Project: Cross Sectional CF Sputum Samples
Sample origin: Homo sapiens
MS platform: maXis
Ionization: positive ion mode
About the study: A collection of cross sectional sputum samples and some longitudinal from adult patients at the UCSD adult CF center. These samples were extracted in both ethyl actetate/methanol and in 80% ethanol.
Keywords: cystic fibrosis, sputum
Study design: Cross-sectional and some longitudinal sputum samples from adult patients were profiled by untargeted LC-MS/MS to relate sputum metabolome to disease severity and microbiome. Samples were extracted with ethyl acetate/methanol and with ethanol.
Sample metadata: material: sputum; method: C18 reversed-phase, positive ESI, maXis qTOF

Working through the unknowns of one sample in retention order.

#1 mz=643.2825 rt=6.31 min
81.0695 87 C6H9+
108.0700 83
123.0709 93
129.0417 120
169.0815 75
185.0507 76
190.1563 83
199.0666 74
203.0444 154 C6H13NaO4P+
215.1308 84
241.9607 80
244.9416 76
265.0017 115
271.3383 74
283.0110 999
283.0522 94
284.0175 198 C11H8O9+•
361.2684 311
362.2701 196
363.2765 110
383.2479 134
588.2357 78
A weak lead: LPI 20:4, C29H49O12P, [M+Na]+. This scan alone may not settle the call.

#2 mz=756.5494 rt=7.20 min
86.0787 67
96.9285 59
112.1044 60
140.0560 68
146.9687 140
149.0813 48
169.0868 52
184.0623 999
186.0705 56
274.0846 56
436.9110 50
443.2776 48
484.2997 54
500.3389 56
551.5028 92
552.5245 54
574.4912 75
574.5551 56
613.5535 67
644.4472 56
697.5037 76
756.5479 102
Best ion formula, uncertain: C42H79NO8P+. This scan alone may not settle the call. Much of the strong signal is not assigned to this ion.

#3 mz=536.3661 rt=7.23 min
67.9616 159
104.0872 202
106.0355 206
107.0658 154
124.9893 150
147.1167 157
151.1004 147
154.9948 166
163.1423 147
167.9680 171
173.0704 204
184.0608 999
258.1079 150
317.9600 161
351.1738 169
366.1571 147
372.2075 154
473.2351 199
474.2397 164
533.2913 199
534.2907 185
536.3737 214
Best ion formula, uncertain: C27H55NO7P+. This scan alone may not settle the call. Much of the strong signal is not assigned to this ion.

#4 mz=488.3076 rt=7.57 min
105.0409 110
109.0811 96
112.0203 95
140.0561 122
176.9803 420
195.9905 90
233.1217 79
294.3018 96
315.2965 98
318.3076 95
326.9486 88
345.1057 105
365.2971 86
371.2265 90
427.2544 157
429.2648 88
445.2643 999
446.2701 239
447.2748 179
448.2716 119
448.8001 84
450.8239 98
Composition C23H48NNaO6P+; not identified further. This scan alone may not settle the call. Much of the strong signal is not assigned to this ion.

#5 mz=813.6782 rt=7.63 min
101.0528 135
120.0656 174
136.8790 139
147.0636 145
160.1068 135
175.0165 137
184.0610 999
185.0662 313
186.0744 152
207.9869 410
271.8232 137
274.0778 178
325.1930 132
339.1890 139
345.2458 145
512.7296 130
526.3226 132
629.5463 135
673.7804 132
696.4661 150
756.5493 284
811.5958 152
Best ion formula, uncertain: C47H94N2O6P+. This scan alone may not settle the call.

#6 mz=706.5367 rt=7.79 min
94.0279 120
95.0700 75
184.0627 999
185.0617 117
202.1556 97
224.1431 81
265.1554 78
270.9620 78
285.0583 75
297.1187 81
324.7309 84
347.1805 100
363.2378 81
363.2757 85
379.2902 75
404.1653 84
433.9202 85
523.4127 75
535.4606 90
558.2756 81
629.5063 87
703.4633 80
Best ion formula, uncertain: C38H77NO8P+. This scan alone may not settle the call. Much of the strong signal is not assigned to this ion.

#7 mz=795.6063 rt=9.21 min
86.0880 55
95.0352 49
98.9652 45
146.9711 122 C3H2NO4P+•
184.0621 999
185.0632 142
287.1702 49
339.2876 146 C21H39O3+
361.2630 64
457.2287 47
487.2136 49
606.5543 62 C35H77NO4P+ (loss of C10H7NO3)
607.5633 46 C39H75O4+ (loss of C6H9N2O3P)
615.4856 49
733.5042 114
734.5247 57
735.5300 145 C43H76O7P+ (loss of C2H8N2)
737.5281 51
791.5601 59
792.5889 67
793.5765 54
795.5991 122 precursor
Best ion formula, uncertain: C45H84N2O7P+. This ion alone may not settle the call.

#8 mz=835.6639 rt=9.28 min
79.0344 212
166.0528 137
184.0632 999
207.9833 150
236.2404 162
388.3571 155
467.2339 144
651.5347 214
652.5984 381
654.6027 153
698.4830 153
747.4922 160
768.5125 139
768.5566 150
770.4922 137
775.5276 192
776.5909 447 C44H84NNaO6P+ (loss of C3H9N)
777.4655 173
777.5950 322
832.5641 176
833.6588 155
835.6638 406
Best ion formula, uncertain: C47H93N2NaO6P+.

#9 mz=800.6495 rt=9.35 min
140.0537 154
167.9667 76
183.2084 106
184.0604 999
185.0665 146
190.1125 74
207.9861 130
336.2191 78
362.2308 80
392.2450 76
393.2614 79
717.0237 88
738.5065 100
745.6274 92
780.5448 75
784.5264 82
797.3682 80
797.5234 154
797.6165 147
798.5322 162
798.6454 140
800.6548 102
Best ion formula, uncertain: C46H91NO7P+. This scan alone may not settle the call.

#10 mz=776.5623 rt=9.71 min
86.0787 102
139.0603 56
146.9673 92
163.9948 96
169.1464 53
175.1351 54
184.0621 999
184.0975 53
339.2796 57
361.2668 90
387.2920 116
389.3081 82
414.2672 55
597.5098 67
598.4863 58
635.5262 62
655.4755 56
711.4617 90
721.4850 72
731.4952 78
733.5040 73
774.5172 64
Best ion formula, uncertain: C45H79NO7P+. This scan alone may not settle the call.

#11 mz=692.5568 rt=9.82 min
86.0732 85
95.0641 82
124.9864 85
133.0681 83
180.1323 104
184.0611 999
185.0649 110
216.9135 87
223.1593 96
233.0126 87
242.2766 85
283.2724 87
287.2275 181
297.1772 87
311.2574 89 C19H35O3+
349.0986 80
393.2223 95
408.2363 82
593.1102 86
688.4948 90
689.4937 227
690.5001 100
A weak lead: PC O-30:0, C38H78NO7P, [M+H]+. This scan alone may not settle the call.

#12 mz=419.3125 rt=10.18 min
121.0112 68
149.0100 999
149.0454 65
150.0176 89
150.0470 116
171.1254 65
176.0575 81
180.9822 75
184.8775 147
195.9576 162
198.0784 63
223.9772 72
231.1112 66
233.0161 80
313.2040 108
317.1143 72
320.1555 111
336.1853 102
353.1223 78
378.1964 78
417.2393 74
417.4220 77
Best ion formula, uncertain: C26H43O4+. This scan alone may not settle the call. Much of the strong signal is not assigned to this ion.

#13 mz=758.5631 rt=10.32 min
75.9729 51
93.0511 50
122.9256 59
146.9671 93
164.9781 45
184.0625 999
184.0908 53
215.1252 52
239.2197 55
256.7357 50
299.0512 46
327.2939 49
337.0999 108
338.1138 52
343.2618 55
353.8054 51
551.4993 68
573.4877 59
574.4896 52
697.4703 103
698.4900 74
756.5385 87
Best ion formula, uncertain: C42H81NO8P+. This scan alone may not settle the call. Much of the strong signal is not assigned to this ion.

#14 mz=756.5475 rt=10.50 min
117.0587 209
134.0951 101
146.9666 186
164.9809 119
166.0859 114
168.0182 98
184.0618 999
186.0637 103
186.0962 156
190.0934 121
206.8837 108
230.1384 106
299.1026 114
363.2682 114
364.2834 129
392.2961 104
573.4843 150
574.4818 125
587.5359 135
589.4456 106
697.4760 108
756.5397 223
Best ion formula, uncertain: C42H79NO8P+. This scan alone may not settle the call.

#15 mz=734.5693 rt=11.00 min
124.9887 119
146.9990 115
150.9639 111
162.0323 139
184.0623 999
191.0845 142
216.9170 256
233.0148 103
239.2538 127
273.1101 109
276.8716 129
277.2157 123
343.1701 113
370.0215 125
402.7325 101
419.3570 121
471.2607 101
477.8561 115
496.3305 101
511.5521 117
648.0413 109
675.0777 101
Best ion formula, uncertain: C40H81NO8P+. Much of the strong signal is not assigned to this ion.

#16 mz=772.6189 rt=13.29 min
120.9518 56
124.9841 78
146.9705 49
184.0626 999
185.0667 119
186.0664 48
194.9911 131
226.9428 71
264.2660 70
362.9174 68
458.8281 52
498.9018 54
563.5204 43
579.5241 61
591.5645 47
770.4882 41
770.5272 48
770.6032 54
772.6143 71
Composition C44H87NO7P+; not identified further. This scan alone may not settle the call. Much of the strong signal is not assigned to this ion.
